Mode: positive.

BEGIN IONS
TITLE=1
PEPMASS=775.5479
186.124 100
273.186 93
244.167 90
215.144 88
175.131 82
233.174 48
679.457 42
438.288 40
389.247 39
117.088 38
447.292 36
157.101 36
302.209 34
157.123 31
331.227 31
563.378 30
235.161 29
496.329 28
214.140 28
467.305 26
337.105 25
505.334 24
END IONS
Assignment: Small ions: 157.123 C9H17O2+, 157.101 C12H13+. Retention time: 6.2 min.

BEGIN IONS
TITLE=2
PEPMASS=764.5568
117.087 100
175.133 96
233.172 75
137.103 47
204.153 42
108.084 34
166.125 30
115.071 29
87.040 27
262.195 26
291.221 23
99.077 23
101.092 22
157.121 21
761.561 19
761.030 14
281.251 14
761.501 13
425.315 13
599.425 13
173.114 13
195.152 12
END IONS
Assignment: Best ion formula, uncertain: C42H79NNaO9+. Another ion of the same compound would help confirm this. Some main peaks are unassigned, so the spectrum may be mixed. Retention time: 6.2 min.

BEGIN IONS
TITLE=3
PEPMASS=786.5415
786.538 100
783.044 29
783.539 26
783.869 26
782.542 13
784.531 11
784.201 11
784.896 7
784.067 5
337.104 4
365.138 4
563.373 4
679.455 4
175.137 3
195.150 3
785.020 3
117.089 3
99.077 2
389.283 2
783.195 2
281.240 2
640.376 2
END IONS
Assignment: Best ion formula, uncertain: C46H77NO7P+. Another ion of the same compound would help confirm this. Retention time: 6.2 min.

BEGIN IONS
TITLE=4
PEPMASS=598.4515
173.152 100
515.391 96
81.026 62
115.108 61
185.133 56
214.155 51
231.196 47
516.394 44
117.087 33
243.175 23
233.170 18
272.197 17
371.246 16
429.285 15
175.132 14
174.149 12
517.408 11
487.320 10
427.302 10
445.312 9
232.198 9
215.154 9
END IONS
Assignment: Likely formula C30H60O10 ([M+NH4]+, ion C30H64NO10+). This scan alone may not settle the call. Retention time: 6.3 min.
Peak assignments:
  173.152 C10H21O2+
  174.149 C9H20NO2+
  175.132 C9H19O3+
  185.133 C14H17+
  231.196 C13H27O3+
  243.175 C17H23O+
  515.391 C29H55O7+ (CH9NO3 lost)
  517.408 C29H57O7+ (CH7NO3 lost)

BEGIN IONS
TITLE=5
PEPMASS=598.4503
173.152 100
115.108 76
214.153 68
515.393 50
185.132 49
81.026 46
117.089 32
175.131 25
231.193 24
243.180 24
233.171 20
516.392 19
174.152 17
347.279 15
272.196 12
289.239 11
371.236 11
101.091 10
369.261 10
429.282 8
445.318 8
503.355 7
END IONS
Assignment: Best ion formula, uncertain: C30H64NO10+. This scan alone may not settle the call. Retention time: 6.3 min.
Peak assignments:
  117.089 C6H13O2+
  173.152 C10H21O2+
  175.131 C9H19O3+
  185.132 C14H17+
  231.193 C13H27O3+
  233.171 C12H25O4+
  347.279 C19H39O5+
  503.355 C27H51O8+ (C3H13NO2 lost)
  515.393 C29H55O7+ (CH9NO3 lost)
  516.392 C28H54NO7+ (C2H10O3 lost)

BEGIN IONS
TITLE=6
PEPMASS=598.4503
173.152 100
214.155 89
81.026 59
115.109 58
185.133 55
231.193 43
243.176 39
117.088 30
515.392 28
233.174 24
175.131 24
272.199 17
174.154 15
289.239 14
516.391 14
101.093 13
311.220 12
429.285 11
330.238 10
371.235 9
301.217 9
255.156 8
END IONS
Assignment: Likely formula C30H60O10 ([M+NH4]+, ion C30H64NO10+). Retention time: 6.3 min.
Peak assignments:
  173.152 C10H21O2+
  175.131 C9H19O3+
  185.133 C14H17+
  231.193 C13H27O3+
  233.174 C12H25O4+
  255.156 C14H23O4+
  272.199 C18H26NO+
  301.217 C20H29O2+
  311.220 C18H31O4+
  515.392 C29H55O7+ (CH9NO3 lost)
  516.391 C28H54NO7+ (C2H10O3 lost)

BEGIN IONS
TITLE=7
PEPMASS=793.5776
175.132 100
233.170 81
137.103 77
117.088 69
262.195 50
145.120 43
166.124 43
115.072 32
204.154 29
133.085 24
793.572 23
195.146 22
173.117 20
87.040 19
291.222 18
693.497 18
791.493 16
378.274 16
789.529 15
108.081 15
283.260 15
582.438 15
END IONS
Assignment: Best ion formula, uncertain: C44H83NaO8P+. Another ion of the same compound would help confirm this. Retention time: 6.3 min.

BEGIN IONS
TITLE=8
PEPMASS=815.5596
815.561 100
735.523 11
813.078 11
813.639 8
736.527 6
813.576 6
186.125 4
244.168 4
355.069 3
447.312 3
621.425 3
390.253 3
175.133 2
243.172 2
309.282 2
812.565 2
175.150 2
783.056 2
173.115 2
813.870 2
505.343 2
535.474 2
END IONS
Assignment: Best ion formula, uncertain: C46H81NaO8P+. Another ion of the same compound would help confirm this. Retention time: 6.3 min.

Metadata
Organism: Homo sapiens
Acquired on: maXis
Run details: clinical group: healthy; material: skin
Title: DrugMetabolism
Accession: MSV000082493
